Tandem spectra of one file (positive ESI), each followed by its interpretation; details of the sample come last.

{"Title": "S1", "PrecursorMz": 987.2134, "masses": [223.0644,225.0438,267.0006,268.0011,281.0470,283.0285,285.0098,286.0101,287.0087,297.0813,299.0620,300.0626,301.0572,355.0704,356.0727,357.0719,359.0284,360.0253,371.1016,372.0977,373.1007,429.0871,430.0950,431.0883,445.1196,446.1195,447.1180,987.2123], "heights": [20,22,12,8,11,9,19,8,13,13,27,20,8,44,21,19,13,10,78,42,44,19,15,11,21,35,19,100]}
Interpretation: Reads as siloxane background ion. (p = 0.95). It comes off at 535 s.

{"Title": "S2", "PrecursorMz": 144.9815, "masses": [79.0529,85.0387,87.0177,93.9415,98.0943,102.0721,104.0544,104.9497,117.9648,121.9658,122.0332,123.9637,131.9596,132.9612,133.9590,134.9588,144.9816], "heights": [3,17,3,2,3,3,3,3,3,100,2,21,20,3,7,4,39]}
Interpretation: Reads as inorganic or metal-containing ion. (p = 0.80). It comes off at 541 s.

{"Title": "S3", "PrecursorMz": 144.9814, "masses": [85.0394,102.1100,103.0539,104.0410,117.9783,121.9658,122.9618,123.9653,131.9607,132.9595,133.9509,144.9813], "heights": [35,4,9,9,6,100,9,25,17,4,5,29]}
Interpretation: Best ion formula, uncertain: C2H7ClO3P+. A better scan would help confirm this. Much of the strong signal is not assigned to this ion. It comes off at 510 s.

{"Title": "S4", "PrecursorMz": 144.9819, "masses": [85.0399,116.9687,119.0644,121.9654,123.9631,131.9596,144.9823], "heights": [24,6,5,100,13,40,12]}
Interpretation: Reads as inorganic or metal-containing ion. (p = 0.80). It comes off at 507 s.

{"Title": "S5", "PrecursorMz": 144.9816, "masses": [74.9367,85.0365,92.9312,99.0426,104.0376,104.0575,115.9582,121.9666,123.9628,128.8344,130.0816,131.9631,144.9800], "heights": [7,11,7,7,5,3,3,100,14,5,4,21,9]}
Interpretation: Reads as inorganic or metal-containing ion. (p = 0.80). It comes off at 506 s.

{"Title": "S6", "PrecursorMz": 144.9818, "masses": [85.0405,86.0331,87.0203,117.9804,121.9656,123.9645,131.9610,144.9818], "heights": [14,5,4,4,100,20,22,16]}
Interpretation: Reads as inorganic or metal-containing ion. (p = 0.80). It comes off at 511 s.

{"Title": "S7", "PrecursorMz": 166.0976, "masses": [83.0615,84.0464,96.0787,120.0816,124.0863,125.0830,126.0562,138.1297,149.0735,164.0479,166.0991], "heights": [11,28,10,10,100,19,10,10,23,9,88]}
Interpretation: Neutral losses: C2H2O to 124.0863. By mass alone: 120.0816 C8H10N+. Candidate ion formulas, none certain: C8H12N3O+, score 0.85. If right, neutral C8H11N3O, [M+H]+. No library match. It comes off at 548 s.

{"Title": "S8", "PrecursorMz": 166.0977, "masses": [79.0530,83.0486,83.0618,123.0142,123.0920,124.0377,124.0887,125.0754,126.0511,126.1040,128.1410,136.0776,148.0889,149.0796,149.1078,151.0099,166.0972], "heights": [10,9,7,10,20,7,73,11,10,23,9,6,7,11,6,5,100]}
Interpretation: Best ion formula, uncertain: C8H12N3O+. A better scan would help confirm this. It comes off at 546 s.

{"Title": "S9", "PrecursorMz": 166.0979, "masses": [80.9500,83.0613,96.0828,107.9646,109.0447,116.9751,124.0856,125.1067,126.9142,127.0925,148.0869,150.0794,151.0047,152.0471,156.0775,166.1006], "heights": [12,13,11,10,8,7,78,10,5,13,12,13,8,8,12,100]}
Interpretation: Neutral losses: H2O to 148.0869. Candidate ion formulas, none certain: C8H12N3O+, score 0.62. If right, neutral C8H11N3O, [M+H]+. Assuming C8H12N3O+: peaks explained: 148.0869 C8H10N3+, 124.0856 C6H10N3+, 83.0613 C4H7N2+. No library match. It comes off at 550 s.

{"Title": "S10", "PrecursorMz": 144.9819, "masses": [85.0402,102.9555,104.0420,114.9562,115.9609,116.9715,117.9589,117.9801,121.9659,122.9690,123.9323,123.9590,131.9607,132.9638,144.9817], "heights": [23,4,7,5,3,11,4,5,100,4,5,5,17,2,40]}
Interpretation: Reads as inorganic or metal-containing ion. (p = 0.80). It comes off at 502 s.

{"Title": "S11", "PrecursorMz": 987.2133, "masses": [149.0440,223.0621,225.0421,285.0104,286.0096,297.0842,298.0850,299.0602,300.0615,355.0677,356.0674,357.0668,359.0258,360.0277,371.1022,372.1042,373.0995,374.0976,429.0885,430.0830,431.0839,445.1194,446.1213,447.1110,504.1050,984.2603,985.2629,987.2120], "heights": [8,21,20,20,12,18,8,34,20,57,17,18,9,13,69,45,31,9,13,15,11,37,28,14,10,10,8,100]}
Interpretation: Reads as siloxane background ion. (p = 0.95). It comes off at 533 s.

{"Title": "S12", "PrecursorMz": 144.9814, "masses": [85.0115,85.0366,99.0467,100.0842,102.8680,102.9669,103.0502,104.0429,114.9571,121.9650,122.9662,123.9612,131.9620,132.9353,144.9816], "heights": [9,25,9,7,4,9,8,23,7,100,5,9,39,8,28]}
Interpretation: Best ion formula, uncertain: C2H7ClO3P+. A better scan would help confirm this. Much of the strong signal is not assigned to this ion. It comes off at 503 s.

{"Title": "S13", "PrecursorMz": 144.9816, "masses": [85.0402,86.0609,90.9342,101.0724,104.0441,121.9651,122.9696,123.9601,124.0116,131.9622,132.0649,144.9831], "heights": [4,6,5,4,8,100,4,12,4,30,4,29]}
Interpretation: Reads as inorganic or metal-containing ion. (p = 0.80). It comes off at 542 s.

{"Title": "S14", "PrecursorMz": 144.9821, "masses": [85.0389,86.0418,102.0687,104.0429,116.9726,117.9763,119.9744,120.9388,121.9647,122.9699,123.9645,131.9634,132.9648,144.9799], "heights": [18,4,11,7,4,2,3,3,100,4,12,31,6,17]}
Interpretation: Reads as inorganic or metal-containing ion. (p = 0.80). It comes off at 549 s.

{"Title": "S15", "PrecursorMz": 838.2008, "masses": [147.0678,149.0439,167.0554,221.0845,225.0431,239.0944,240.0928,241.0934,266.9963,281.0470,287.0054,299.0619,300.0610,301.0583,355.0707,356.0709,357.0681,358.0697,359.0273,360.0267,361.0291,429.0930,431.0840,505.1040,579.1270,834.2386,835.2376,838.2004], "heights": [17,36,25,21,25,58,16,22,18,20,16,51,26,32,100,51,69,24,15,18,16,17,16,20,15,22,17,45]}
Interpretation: Reads as siloxane background ion. A better scan would help confirm this. (p = 0.92). It comes off at 543 s.

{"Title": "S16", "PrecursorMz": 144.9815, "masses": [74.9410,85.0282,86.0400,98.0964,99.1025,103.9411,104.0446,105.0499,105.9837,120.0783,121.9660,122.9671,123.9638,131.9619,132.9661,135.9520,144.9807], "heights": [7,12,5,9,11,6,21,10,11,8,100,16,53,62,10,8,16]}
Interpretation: Reads as inorganic or metal-containing ion. (p = 0.80). It comes off at 505 s.

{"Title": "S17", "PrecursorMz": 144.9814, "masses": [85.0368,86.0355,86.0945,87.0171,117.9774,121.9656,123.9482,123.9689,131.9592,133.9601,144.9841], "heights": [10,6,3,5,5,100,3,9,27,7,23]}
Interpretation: Best ion formula, uncertain: C2H7ClO3P+. A better scan would help confirm this. Much of the strong signal is not assigned to this ion. It comes off at 543 s.

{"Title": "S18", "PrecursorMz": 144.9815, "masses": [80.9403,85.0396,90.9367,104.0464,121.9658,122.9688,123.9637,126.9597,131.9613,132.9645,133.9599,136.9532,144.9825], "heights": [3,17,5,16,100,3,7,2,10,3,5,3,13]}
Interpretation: Reads as inorganic or metal-containing ion. (p = 0.80). It comes off at 516 s.

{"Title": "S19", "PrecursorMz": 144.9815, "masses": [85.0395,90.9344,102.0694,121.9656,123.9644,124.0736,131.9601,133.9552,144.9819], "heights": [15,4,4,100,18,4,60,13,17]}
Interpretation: Reads as inorganic or metal-containing ion. (p = 0.80). It comes off at 551 s.

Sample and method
Organism listed for the study: Homo sapiens
Acquired on: maXis
Setting: anaerobic
Material: culture supernatant
Method: C18 reverse phase, positive ESI, maXis Impact HD
Medium: tryptic soy broth
Extract: SPE, 100% methanol elution
Strain: Gardnerella vaginalis JCP7276
Dataset: HMP cultures full set
